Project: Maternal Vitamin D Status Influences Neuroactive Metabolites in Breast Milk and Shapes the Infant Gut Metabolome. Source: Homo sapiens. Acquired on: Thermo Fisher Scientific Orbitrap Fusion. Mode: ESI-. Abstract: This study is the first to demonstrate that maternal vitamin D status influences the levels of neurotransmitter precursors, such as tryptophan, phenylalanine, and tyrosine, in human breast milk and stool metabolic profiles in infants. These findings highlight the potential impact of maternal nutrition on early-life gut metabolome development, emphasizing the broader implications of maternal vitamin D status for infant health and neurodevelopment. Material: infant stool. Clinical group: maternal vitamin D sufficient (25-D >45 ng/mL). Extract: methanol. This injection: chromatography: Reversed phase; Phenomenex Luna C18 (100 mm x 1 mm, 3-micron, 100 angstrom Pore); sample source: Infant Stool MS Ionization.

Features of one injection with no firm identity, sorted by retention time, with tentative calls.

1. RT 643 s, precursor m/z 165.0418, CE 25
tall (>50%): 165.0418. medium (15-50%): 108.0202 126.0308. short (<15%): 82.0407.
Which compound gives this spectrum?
[M-H]- of C6H6N4O2; probably 1-Methylxanthine, Cn1c(=O)[nH]c2nc[nH]c2c1=O or a near isomer. Class: Imidazopyrimidines.
Fragment ions: 82.0407: C3H4N3- loss of C3HNO2; 108.0202: C4H2N3O- loss of C2H3NO; 126.0308: C4H4N3O2- loss of C2HN; 165.0418: C6H5N4O2- (precursor)
Structure candidates for C6H6N4O2 [M-H]-, most likely first: 1-Methylxanthine, Cn1c(=O)[nH]c2nc[nH]c2c1=O, p=49%; 4,5-dihydro-1H-imidazo[4,5-e][1,4]diazepine-6,8-dione, O=C1CNc2nc[nH]c2C(=O)N1, p=6%; 1-methyl-7,9-dihydropurine-6,8-dione, Cn1cnc2[nH]c(=O)[nH]c2c1=O, p=4%; none of these, p=41%

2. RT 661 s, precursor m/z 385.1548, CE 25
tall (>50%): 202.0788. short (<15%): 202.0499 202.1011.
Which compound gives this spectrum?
Ranked ion formulas (unconfirmed): C16H25N4O5S- (score 0.20, explains 79%).

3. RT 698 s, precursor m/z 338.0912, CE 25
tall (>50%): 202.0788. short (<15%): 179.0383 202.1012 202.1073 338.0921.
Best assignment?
Ranked ion formulas (unconfirmed): C14H17N3O5P- (score 0.15, explains 71%).

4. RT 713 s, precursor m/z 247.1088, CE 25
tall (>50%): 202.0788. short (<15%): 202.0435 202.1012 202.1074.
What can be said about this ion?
Likely formula C13H16N2O3 ([M-H]-, ion C13H15N2O3-). Some main peaks are unassigned, so the spectrum may be mixed.

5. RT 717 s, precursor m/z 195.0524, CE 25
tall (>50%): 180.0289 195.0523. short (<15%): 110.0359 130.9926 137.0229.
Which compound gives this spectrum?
[M-H]- of C7H8N4O3; best candidate, uncertain: 1,7-dimethyluric acid, Cn1c(=O)[nH]c2[nH]c(=O)n(C)c2c1=O. Class: Imidazopyrimidines.
Fragment ions: 110.0359: C4H4N3O- loss of C3H3NO2; 137.0229: C5H3N3O2-•; 180.0289: C6H4N4O3-•; 195.0523: C7H7N4O3- (precursor)
Structure candidates for C7H8N4O3 [M-H]-, most likely first: 1,7-dimethyluric acid, Cn1c(=O)[nH]c2[nH]c(=O)n(C)c2c1=O, p=58%; 6,8-dihydroxy-3,7-dimethylpurin-2-one, Cn1c(=O)[nH]c(=O)c2c1[nH]c(=O)n2C, p=7%; 1,3-dimethyluric acid, Cn1c(=O)c2[nH]c(=O)[nH]c2n(C)c1=O, p=5%; none of these, p=30%

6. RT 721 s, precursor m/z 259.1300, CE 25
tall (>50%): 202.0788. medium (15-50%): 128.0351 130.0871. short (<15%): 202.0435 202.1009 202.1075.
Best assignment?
Ion formula C11H19N2O5-; adduct and structure open. Some main peaks are unassigned, so the spectrum may be mixed.

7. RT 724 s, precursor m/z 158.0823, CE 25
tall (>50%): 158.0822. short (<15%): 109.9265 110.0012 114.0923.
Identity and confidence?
Likely formula C7H13NO3 ([M-H]-, ion C7H12NO3-).

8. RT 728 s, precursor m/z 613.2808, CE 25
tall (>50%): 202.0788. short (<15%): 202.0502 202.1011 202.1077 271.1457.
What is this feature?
No annotation.

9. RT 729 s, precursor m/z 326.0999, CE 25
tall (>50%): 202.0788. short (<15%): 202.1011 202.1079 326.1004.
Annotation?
No annotation.

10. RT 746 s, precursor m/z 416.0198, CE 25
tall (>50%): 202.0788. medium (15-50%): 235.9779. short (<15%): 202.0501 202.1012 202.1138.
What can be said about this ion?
Ion formula probably C17H12N3O6P2-.
Fragment ions: 202.0501: C11H8NO3-

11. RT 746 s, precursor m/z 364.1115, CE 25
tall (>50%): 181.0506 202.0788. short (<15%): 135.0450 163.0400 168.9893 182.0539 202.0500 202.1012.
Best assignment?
Ranked ion formulas (unconfirmed): C17H16F2N3O4- (score 0.54, explains 80%). Top candidate: [M-H]- of C17H17F2N3O4. If C17H16F2N3O4-: fragments: 202.0500 C11H8NO3-, 181.0506 C9H9O4-, 135.0450 C8H7O2-.

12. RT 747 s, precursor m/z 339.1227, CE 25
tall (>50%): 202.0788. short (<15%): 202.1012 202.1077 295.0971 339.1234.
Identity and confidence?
Ranked ion formulas (unconfirmed): C14H20N4O4P- (score 0.14, explains 60%).

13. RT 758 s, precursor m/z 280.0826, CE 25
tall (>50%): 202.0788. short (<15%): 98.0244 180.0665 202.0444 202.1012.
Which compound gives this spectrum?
Ion formula C13H14NO6-; adduct and structure open. Some main peaks are unassigned, so the spectrum may be mixed.

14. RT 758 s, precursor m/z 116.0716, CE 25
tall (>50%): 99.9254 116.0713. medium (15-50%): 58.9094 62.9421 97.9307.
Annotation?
Ion formula C5H10NO2-; adduct and structure open.

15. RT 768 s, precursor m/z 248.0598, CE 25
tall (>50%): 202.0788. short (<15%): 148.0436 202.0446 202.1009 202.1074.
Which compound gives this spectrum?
Ion formula probably C9H14NO5S-. Some main peaks are unassigned, so the spectrum may be mixed.

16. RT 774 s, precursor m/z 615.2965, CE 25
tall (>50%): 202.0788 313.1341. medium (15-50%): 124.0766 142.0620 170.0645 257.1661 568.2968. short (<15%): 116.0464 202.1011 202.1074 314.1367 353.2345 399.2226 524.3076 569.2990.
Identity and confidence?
Unassigned.

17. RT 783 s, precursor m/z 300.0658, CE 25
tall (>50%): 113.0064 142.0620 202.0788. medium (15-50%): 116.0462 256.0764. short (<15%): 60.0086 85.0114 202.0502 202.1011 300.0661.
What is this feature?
Ion formula probably C11H14N3O5S-.
Fragment ions: 60.0086: CH2NO2-; 85.0114: C4H5S-; 113.0064: C5H5OS-; 116.0462: C3H6N3O2-; 142.0620: C5H8N3O2-; 256.0764: C10H14N3O3S- loss of CO2; 300.0661: C11H14N3O5S- (precursor)

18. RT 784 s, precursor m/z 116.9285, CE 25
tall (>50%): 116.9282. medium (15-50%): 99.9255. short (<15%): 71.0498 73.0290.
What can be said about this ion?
Unknown.

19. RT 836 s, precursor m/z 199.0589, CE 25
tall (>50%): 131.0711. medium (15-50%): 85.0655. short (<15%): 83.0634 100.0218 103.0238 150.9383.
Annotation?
Ion formula probably C7H12NaO5-. This ion alone may not settle the call.
Fragment ions: 85.0655: C5H9O-; 131.0711: C6H11O3- loss of CHNaO2

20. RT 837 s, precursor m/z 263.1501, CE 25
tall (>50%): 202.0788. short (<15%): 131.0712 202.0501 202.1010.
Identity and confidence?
Ion formula probably C12H23O6-. Some main peaks are unassigned, so the spectrum may be mixed.

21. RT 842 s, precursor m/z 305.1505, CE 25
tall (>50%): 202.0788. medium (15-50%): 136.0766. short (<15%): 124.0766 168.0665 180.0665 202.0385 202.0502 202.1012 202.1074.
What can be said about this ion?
Ion formula probably C16H21N2O4-. This spectrum alone may not be enough to confirm it. Some main peaks are unassigned, so the spectrum may be mixed.

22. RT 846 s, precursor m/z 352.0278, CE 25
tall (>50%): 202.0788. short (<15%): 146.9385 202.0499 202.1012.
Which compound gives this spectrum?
Ranked ion formulas (unconfirmed): C18H10NO5S- (score 0.27, explains 45%).
